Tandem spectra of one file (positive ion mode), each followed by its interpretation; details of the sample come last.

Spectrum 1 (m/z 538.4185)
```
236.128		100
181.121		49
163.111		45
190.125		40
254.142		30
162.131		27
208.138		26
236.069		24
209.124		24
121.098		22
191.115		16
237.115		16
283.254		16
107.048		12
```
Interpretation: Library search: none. No formula scored well. Elutes at 506 s.

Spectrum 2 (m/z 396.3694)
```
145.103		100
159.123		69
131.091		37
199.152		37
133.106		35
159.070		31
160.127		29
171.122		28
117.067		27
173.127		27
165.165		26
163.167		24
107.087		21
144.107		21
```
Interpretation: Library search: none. No formula scored well. Small ions: 165.165 C12H21+, 159.123 C6H15N4O+, 107.087 C8H11+. Elutes at 510 s.

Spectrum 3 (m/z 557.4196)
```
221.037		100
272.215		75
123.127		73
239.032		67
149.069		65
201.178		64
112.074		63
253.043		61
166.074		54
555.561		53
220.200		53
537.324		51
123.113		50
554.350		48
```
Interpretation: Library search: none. No formula scored well. Elutes at 518 s.

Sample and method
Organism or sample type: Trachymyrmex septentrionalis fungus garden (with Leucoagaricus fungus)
MS platform: maXis
Method: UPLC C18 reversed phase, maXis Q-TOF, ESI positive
Material: fungus garden
Setting: North Carolina (colony collection site)
Latitude and longitude as deposited: 34.68 N, 78.60 W
Extract: dichloromethane-methanol 2:1
Health: healthy
Dataset: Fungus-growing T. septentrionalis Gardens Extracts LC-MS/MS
